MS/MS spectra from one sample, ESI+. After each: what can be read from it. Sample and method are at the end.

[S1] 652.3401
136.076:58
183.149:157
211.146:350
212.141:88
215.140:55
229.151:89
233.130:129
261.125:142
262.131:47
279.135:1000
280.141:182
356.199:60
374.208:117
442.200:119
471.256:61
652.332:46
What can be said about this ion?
Tentatively CC(C)CC(N)C(=O)N1CCCC1C(=O)NC(Cc1ccc(O)cc1)C(=O)N1CCCC1C(=O)NC(Cc1ccc(O)cc1)C(=O)O or a related isomer (C34H45N5O8, [M+H]+). (p = 0.51). It comes off at 3.2 min.
Candidates for C34H45N5O8 [M+H]+, with the chance of each: CC(C)CC(N)C(=O)N1CCCC1C(=O)NC(Cc1ccc(O)cc1)C(=O)N1CCCC1C(=O)NC(Cc1ccc(O)cc1)C(=O)O (24%); CCC(C)C(N)C(=O)N1CCCC1C(=O)NC(Cc1ccc(O)cc1)C(=O)N1CCCC1C(=O)NC(Cc1ccc(O)cc1)C(=O)O (in silico) (4%); something else (72%)
Assigned peaks: 652.332 = C34H46N5O8+ precursor; 279.135 = C14H19N2O4+; 261.125 = C14H17N2O3+; 233.130 = C13H17N2O2+; 215.140 = C10H19N2O3+; 212.141 = C10H18N3O2+; 211.146 = C11H19N2O2+; 136.076 = C8H10NO+

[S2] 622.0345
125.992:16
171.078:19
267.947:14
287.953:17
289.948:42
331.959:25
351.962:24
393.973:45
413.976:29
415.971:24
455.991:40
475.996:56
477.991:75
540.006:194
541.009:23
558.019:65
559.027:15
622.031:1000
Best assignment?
Likely inorganic or metal-containing ion. This scan alone may not settle the call. (p = 0.71). It comes off at 3.0 min.

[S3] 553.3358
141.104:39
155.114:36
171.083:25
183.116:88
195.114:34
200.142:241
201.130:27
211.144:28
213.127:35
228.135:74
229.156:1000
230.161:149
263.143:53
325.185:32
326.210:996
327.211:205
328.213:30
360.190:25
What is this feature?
Tentatively CCC(C)C(NC(=O)C(N)CC(N)=O)C(=O)N1CCCC1C(=O)N1CCCC1C(=O)NC(CC(C)C)C(=O)O or a related isomer (C26H44N6O7, [M+H]+). Likely class: Polypeptides. This scan alone may not settle the call. (p = 0.51). It comes off at 3.1 min.
Candidates for C26H44N6O7 [M+H]+, with the chance of each: CCC(C)C(NC(=O)C(N)CC(N)=O)C(=O)N1CCCC1C(=O)N1CCCC1C(=O)NC(CC(C)C)C(=O)O (29%); CCC(C)C(NC(=O)C1CCCN1C(=O)C1CCCN1C(=O)C(NC(=O)C(N)CC(N)=O)C(C)CC)C(=O)O (in silico) (4%); something else (67%)
Assigned peaks: 229.156 = C11H21N2O3+; 228.135 = C10H18N3O3+; 183.116 = C9H15N2O2+

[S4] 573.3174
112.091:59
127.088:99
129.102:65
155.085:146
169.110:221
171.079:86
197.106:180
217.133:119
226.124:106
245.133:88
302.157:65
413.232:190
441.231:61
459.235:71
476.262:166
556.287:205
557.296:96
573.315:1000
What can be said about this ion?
Ion formula probably C27H41N8O6+. This scan alone may not settle the call. (p = 0.72). It comes off at 2.8 min.
Candidates for C27H40N8O6 [M+H]+, with the chance of each: NC(N)=NCCCC(N)C(=O)NCC(=O)N1CCCC1C(=O)NC(Cc1ccccc1)C(=O)N1CCCC1C(=O)O (17%); something else (83%)
Assigned peaks: 573.315 = C27H41N8O6+ precursor; 556.287 = C27H38N7O6+ (NH3 lost); 476.262 = C22H34N7O5+ (C5H7NO lost); 459.235 = C22H31N6O5+ (C5H10N2O lost); 226.124 = C15H16NO+; 169.110 = C7H13N4O+; 155.085 = C12H11+; 129.102 = C6H13N2O+; 127.088 = C6H11N2O+

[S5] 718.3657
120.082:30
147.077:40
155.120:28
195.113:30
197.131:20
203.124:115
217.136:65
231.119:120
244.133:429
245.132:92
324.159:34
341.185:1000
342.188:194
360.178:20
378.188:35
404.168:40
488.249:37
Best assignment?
Ion formula probably C34H52N7O8S+. (p = 0.58). It comes off at 3.3 min.
Assigned peaks: 203.124 = C9H19N2OS+; 147.077 = C5H11N2O3+

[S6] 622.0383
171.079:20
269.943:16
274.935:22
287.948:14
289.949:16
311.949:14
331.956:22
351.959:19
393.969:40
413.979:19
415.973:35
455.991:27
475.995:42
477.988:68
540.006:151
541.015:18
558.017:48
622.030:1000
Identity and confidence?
Likely inorganic or metal-containing ion. (p = 0.80). It comes off at 3.6 min.

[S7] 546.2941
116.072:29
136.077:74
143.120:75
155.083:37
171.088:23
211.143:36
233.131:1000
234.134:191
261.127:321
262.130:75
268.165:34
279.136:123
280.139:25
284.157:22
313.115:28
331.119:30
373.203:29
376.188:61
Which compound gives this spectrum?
Tentatively CC(N)C(=O)NC(C(=O)N1CCCC1C(=O)NC(Cc1ccc(O)cc1)C(=O)N1CCCC1C(=O)O)C(C)C or a related isomer (C27H39N5O7, [M+H]+). Likely class: Polypeptides. (p = 0.63). It comes off at 2.6 min.
Candidates for C27H39N5O7 [M+H]+, with the chance of each: CC(N)C(=O)NC(C(=O)N1CCCC1C(=O)NC(Cc1ccc(O)cc1)C(=O)N1CCCC1C(=O)O)C(C)C (63%); something else (37%)
Assigned peaks: 143.120 = C7H15N2O+; 136.077 = C8H10NO+

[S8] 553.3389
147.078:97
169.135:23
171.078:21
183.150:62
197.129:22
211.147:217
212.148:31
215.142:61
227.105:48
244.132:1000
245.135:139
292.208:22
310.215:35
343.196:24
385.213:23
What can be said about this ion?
Tentatively CC(C)CC(N)C(=O)N1CCCC1C(=O)NC(C(=O)N1CCCC1C(=O)NC(CCC(N)=O)C(=O)O)C(C)C or a related isomer (C26H44N6O7, [M+H]+). (p = 0.54). It comes off at 2.5 min.
Candidates for C26H44N6O7 [M+H]+, with the chance of each: CC(C)CC(N)C(=O)N1CCCC1C(=O)NC(C(=O)N1CCCC1C(=O)NC(CCC(N)=O)C(=O)O)C(C)C (54%); CCC(C)C(N)C(=O)N1CCCC1C(=O)NC(C(=O)N1CCCC1C(=O)NC(CCC(N)=O)C(=O)O)C(C)C (in silico) (7%); something else (39%)
Assigned peaks: 183.150 = C10H19N2O+; 147.078 = C5H11N2O3+

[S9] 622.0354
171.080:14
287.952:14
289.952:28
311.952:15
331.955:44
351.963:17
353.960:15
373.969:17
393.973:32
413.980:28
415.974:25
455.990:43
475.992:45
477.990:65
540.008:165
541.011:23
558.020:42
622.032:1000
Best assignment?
Likely inorganic or metal-containing ion. This scan alone may not settle the call. (p = 0.76). It comes off at 2.2 min.

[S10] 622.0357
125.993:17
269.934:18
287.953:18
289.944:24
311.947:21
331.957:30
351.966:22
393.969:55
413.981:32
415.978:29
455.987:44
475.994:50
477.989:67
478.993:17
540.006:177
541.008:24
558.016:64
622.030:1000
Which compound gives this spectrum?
Likely inorganic or metal-containing ion. This scan alone may not settle the call. (p = 0.67). It comes off at 1.6 min.

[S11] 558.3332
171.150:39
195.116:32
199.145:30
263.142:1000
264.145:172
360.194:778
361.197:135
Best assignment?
Likely CC(C)C(N)C(=O)NC(C(=O)N1CCCC1C(=O)N1CCCC1C(=O)NC(Cc1ccccc1)C(=O)O)C(C)C or a close isomer (C29H43N5O6, [M+H]+). Likely class: Polypeptides. (p = 0.78). It comes off at 3.3 min.
Candidates for C29H43N5O6 [M+H]+, with the chance of each: CC(C)C(N)C(=O)NC(C(=O)N1CCCC1C(=O)N1CCCC1C(=O)NC(Cc1ccccc1)C(=O)O)C(C)C (78%); something else (22%)

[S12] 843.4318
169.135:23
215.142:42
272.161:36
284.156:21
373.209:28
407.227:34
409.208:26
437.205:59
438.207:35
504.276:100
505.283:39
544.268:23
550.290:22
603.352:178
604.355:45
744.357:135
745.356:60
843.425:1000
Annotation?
Likely formula C38H60N8O12 ([M+Na]+, ion C38H60N8NaO12+). This ion alone may not settle the call. (p = 0.75). It comes off at 3.5 min.
Assigned peaks: 843.425 = C38H60N8NaO12+ precursor; 169.135 = C9H17N2O+

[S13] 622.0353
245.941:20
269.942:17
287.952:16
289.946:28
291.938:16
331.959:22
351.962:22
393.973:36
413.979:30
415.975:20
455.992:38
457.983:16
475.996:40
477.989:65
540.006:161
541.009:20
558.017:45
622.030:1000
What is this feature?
Likely inorganic or metal-containing ion. This scan alone may not settle the call. (p = 0.70). It comes off at 1.0 min.

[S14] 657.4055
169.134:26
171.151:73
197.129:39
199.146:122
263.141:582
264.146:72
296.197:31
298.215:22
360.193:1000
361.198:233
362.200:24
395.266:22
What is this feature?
Likely CC(C)C(N)C(=O)NC(C(=O)NC(C(=O)N1CCCC1C(=O)N1CCCC1C(=O)NC(Cc1ccccc1)C(=O)O)C(C)C)C(C)C or a close isomer (C34H52N6O7, [M+H]+). Likely class: Polypeptides. (p = 0.72). It comes off at 3.7 min.
Candidates for C34H52N6O7 [M+H]+, with the chance of each: CC(C)C(N)C(=O)NC(C(=O)NC(C(=O)N1CCCC1C(=O)N1CCCC1C(=O)NC(Cc1ccccc1)C(=O)O)C(C)C)C(C)C (72%); something else (28%)
Assigned peaks: 263.141 = C14H19N2O3+; 199.146 = C10H19N2O2+; 171.151 = C9H19N2O+

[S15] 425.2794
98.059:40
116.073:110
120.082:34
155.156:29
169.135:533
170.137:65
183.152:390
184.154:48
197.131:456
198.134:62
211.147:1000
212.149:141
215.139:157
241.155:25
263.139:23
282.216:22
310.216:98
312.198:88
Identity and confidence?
Likely formula C21H36N4O5 ([M+H]+, ion C21H37N4O5+). This scan alone may not settle the call. (p = 0.78). It comes off at 2.8 min.
Candidates for C21H36N4O5 [M+H]+, with the chance of each: CC(C)CC(N)C(=O)N1CCCC1C(=O)NC(C(=O)N1CCCC1C(=O)O)C(C)C (in silico) (10%); CCC(C)C(N)C(=O)N1CCCC1C(=O)NC(C(=O)N1CCCC1C(=O)O)C(C)C (in silico) (3%); something else (87%)
Assigned peaks: 312.198 = C20H26NO2+ (CH11N3O3 lost); 310.216 = C16H28N3O3+ (C5H9NO2 lost); 215.139 = C10H19N2O3+; 183.152 = C10H19N2O+; 169.135 = C9H17N2O+; 116.073 = C5H10NO2+

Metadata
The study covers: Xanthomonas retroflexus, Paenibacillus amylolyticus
Instrument: microTOF LC
Preparation in this study: Agar plugs extracted with methanol, butanol and ethyl acetate, pooled, dried and redissolved in 20% methanol. Kinetex C18 column, water/acetonitrile with formic acid gradient, micrOTOF-Q II, positive ESI, data-dependent MS/MS.
Medium: 50% tryptic soy agar
Extract: pooled methanol, butanol and ethyl acetate
Time: 48 h
Study: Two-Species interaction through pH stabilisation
Keywords: Metabolomics, Bacteria
